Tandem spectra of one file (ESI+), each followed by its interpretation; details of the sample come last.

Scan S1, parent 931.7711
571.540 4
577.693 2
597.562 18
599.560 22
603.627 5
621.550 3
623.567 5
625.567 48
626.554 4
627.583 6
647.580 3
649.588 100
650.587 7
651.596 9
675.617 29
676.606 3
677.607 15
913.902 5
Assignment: Best ion formula, uncertain: C59H104NaO6+. This scan alone may not settle the call. Retention time: 1681 s.

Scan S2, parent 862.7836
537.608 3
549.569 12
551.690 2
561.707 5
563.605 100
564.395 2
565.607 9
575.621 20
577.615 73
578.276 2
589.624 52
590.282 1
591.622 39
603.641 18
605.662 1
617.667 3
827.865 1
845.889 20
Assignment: Best ion formula, uncertain: C54H104NO6+. This scan alone may not settle the call. Retention time: 1683 s.

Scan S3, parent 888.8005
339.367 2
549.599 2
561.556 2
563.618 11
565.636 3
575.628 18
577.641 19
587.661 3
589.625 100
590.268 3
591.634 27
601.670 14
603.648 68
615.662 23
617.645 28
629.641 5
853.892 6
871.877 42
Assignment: Best ion formula, uncertain: C56H106NO6+. Retention time: 1685 s.

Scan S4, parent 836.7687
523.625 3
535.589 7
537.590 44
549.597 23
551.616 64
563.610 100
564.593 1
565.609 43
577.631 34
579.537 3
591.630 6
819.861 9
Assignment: Best ion formula, uncertain: C52H102NO6+. This scan alone may not settle the call. Retention time: 1685 s.

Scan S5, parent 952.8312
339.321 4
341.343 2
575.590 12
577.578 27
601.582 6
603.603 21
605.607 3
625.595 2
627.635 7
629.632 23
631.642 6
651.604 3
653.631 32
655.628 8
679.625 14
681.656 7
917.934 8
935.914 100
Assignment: Best ion formula, uncertain: C61H110NO6+. Retention time: 1687 s.

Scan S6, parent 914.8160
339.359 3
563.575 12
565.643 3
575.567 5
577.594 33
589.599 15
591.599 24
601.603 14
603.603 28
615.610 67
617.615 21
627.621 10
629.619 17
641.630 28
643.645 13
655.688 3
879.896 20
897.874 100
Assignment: Best ion formula, uncertain: C58H108NO6+. This scan alone may not settle the call. Retention time: 1688 s.

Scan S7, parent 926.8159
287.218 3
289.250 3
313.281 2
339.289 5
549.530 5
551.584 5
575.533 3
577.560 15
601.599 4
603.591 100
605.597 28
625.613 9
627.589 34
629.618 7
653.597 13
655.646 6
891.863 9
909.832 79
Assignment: Best ion formula, uncertain: C59H108NO6+. Retention time: 1689 s.

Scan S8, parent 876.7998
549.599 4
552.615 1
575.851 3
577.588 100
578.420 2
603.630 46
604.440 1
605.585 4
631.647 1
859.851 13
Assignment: Best ion formula, uncertain: C55H106NO6+. This scan alone may not settle the call. Retention time: 1689 s.

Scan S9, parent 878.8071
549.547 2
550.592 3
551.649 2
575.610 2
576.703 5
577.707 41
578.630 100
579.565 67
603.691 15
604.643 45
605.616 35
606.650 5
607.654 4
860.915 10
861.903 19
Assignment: Ion formula C55H106NO6+; adduct and structure open. What was isolated is the M+2 isotope of that ion. Retention time: 1691 s.

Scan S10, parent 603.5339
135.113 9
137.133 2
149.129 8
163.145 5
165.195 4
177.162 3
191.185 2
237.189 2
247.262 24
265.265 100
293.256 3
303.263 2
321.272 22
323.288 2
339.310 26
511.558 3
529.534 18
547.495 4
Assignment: Best ion formula, uncertain: C39H71O4+. This scan alone may not settle the call. Some main peaks are unassigned, so the spectrum may be mixed. Retention time: 1692 s.

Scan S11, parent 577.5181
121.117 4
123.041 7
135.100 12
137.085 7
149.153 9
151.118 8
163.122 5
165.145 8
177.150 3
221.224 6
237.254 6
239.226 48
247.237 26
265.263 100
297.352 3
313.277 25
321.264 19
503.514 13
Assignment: Ion formula C37H69O4+; adduct and structure open. This scan alone may not settle the call. Some main peaks are unassigned, so the spectrum may be mixed. Retention time: 1693 s.

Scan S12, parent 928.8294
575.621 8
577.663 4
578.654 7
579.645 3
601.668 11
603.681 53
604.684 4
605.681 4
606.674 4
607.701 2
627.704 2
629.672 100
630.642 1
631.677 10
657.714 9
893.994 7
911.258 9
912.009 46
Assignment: Best ion formula, uncertain: C59H110NO6+. This scan alone may not settle the call. Retention time: 1694 s.

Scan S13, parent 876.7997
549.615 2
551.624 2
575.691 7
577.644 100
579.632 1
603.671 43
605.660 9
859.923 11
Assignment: Ion formula C55H106NO6+; adduct and structure open. This scan alone may not settle the call. Retention time: 1697 s.

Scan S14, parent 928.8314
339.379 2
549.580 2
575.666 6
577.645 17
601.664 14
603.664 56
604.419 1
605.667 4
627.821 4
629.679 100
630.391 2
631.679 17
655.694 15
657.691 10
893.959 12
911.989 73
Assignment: Best ion formula, uncertain: C59H110NO6+. Retention time: 1702 s.

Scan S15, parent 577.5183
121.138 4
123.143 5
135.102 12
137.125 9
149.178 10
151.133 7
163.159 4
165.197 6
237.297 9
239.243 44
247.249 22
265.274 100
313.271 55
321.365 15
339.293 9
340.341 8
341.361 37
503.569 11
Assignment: Best ion formula, uncertain: C37H69O4+. Retention time: 1702 s.

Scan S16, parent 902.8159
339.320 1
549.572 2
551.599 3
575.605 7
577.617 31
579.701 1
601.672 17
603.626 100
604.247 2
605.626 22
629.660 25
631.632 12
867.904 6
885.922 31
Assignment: Ion formula C57H108NO6+; adduct and structure open. Retention time: 1704 s.

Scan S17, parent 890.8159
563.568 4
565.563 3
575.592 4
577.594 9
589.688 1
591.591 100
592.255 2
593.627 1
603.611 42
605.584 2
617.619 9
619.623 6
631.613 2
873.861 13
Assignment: Best ion formula, uncertain: C56H108NO6+. This scan alone may not settle the call. Retention time: 1704 s.

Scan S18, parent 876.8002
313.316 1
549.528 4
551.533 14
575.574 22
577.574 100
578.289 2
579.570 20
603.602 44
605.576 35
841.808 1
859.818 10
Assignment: Best ion formula, uncertain: C55H106NO6+. Retention time: 1706 s.

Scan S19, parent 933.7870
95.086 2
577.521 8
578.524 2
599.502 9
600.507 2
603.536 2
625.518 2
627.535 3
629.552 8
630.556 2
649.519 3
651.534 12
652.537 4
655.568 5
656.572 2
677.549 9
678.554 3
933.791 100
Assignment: Ion C59H106NaO6+, likely [M+Na]+ of C59H106O6; structure open. Class: Glycerolipids. Confidence 0.87. Retention time: 1707 s.
Peak formulas, by exact mass: m/z 95.086 C7H11+; m/z 577.521 C37H69O4+; m/z 603.536 C39H71O4+; m/z 629.552 C41H73O4+; m/z 649.519 C41H70NaO4+; m/z 655.568 C43H75O4+; m/z 677.549 C43H74NaO4+; m/z 933.791 C59H106NaO6+ precursor

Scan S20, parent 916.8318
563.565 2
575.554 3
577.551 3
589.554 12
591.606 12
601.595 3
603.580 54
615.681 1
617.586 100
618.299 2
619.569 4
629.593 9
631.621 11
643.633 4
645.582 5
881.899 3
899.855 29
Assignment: Best ion formula, uncertain: C58H110NO6+. Retention time: 1708 s.

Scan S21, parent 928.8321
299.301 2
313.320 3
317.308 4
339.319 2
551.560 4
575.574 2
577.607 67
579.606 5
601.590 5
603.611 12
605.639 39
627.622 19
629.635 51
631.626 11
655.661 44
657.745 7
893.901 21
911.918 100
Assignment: Best ion formula, uncertain: C59H110NO6+. Some main peaks are unassigned, so the spectrum may be mixed. Retention time: 1711 s.

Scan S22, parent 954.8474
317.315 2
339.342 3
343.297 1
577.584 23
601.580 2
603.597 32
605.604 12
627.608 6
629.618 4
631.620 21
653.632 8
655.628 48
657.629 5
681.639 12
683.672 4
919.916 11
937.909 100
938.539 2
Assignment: Ion formula C61H112NO6+; adduct and structure open. This scan alone may not settle the call. Retention time: 1711 s.

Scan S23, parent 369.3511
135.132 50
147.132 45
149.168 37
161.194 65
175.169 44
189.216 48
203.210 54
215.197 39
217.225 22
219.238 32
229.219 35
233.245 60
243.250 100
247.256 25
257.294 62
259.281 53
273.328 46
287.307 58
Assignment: Ion formula C27H45+; adduct and structure open. This scan alone may not settle the call. Some main peaks are unassigned, so the spectrum may be mixed. Retention time: 1712 s.

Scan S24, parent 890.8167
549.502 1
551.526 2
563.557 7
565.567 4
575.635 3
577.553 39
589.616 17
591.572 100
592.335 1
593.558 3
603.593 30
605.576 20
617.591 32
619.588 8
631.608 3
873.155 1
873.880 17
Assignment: Best ion formula, uncertain: C56H108NO6+. This scan alone may not settle the call. Confidence 0.78. Retention time: 1713 s.
Peak formulas, by exact mass: m/z 591.572 C39H75O3+

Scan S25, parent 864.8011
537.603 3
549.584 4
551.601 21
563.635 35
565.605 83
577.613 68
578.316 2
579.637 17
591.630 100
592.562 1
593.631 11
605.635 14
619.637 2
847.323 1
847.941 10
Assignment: Best ion formula, uncertain: C54H106NO6+. This scan alone may not settle the call. Retention time: 1714 s.

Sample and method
Organism: Homo sapiens
Acquired on: LTQ Orbitrap Velos
Study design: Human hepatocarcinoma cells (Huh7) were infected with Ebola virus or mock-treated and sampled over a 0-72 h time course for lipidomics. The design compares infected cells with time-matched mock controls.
Sample: material: hepatocarcinoma cell line cells; time: 0 h; extract: chloroform/methanol lipid phase (MPLEx); method: lipidomics LC-MS/MS positive mode, LTQ Orbitrap Velos; treatment: Ebola virus infection
Data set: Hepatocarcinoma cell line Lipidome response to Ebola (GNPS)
Keywords: omics, lipidomics, Ebola
